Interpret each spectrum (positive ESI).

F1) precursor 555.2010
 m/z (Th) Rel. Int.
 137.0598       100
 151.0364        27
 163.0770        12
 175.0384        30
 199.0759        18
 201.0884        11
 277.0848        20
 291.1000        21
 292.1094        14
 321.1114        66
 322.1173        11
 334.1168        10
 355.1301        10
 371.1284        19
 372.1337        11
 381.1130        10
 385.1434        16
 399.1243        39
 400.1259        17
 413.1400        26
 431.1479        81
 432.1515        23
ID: C33H31O8+; most likely C33H30O8 as [M+H]+. No structure assigned. (p = 0.88). Eluted at 206 s.
Peaks: 137.0598 C8H9O2+; 175.0384 C10H7O3+; 199.0759 C13H11O2+; 292.1094 C19H16O3+•; 321.1114 C20H17O4+; 371.1284 C24H19O4+; 381.1130 C25H17O4+; 385.1434 C25H21O4+; 399.1243 C25H19O5+; 413.1400 C26H21O5+; 431.1479 C26H23O6+

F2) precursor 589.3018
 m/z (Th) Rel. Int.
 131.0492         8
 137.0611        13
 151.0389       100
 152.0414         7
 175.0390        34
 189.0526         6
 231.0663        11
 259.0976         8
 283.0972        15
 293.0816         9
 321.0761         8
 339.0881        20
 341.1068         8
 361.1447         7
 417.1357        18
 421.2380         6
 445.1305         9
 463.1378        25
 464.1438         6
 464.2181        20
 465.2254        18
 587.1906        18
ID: C33H41N4O6+; most likely C33H40N4O6 as [M+H]+. No structure assigned. This scan alone may not settle the call. (p = 0.82). Eluted at 191 s.
Structure candidates for C33H40N4O6 [M+H]+, most likely first: 0.39 C=CC1=C(C)C(CC2=NC(=Cc3[nH]c(CC4NC(=O)C(C)=C4CC)c(C)c3CCC(=O)O)C(CCC(=O)O)=C2C)NC1=O; 0.61 none of these
Peaks: 131.0492 C9H7O+; 151.0389 C8H7O3+; 175.0390 C10H7O3+; 259.0976 C16H11N4+; 339.0881 C22H13NO3+•; 361.1447 C23H21O4+; 464.2181 C26H30N3O5+; 465.2254 C26H31N3O5+•

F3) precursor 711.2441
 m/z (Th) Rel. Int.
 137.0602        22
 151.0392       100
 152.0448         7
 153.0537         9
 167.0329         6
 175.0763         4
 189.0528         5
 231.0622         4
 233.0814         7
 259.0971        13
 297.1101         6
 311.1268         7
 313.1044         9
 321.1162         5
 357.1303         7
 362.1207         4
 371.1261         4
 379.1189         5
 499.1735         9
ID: Best ion formula, uncertain: C40H39O12+. (p = 0.82). Eluted at 200 s.
Peaks: 137.0602 C8H9O2+; 151.0392 C8H7O3+; 153.0537 C8H9O3+; 175.0763 C11H11O2+; 233.0814 C13H13O4+; 259.0971 C15H15O4+; 379.1189 C22H19O6+

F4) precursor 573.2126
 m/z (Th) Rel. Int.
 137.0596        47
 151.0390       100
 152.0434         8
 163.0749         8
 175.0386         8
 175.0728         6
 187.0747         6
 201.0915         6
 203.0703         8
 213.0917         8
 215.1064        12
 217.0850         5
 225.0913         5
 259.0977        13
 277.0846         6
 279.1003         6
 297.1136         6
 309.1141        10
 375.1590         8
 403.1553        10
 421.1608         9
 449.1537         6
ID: Best ion formula, uncertain: C33H33O9+. (p = 0.75). Eluted at 204 s.
Peaks: 137.0596 C8H9O2+; 151.0390 C8H7O3+; 163.0749 C10H11O2+; 175.0386 C10H7O3+; 187.0747 C12H11O2+; 201.0915 C13H13O2+; 203.0703 C12H11O3+; 213.0917 C14H13O2+; 215.1064 C14H15O2+; 217.0850 C13H13O3+; 225.0913 C15H13O2+; 375.1590 C24H23O4+; 403.1553 C25H23O5+

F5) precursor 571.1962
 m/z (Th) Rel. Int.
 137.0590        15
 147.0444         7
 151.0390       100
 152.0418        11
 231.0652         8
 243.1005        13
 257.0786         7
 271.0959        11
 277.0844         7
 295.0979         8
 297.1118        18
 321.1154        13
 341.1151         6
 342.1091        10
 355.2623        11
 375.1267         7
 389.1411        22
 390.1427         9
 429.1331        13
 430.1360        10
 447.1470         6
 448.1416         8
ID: Best ion formula, uncertain: C33H31O9+. (p = 0.67). Eluted at 194 s.
Peaks: 137.0590 C8H9O2+; 147.0444 C9H7O2+; 151.0390 C8H7O3+; 231.0652 C13H11O4+; 271.0959 C16H15O4+; 297.1118 C18H17O4+; 429.1331 C26H21O6+

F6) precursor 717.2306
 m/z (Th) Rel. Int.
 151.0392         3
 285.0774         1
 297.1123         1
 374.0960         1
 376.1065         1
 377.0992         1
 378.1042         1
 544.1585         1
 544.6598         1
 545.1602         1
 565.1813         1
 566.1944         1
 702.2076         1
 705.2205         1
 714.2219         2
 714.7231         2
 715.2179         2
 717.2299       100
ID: Ion formula C40H38NaO11+; adduct and structure open. Another ion of the same compound would help confirm this. Eluted at 211 s.

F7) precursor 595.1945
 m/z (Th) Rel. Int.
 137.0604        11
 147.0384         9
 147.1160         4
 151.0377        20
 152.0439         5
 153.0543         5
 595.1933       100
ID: Best ion formula, uncertain: C33H32NaO9+. Another ion of the same compound would help confirm this. Eluted at 205 s.

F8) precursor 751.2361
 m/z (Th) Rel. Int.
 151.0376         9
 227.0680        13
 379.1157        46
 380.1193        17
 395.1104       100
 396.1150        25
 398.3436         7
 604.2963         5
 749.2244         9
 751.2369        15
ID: Best ion formula, uncertain: C40H40NaO13+. Another ion of the same compound would help confirm this. (p = 0.66). Eluted at 197 s.
Peaks: 151.0376 C6H8NaO3+; 227.0680 C12H12NaO3+; 379.1157 C20H20NaO6+; 395.1104 C20H20NaO7+; 751.2369 C40H40NaO13+ (precursor)
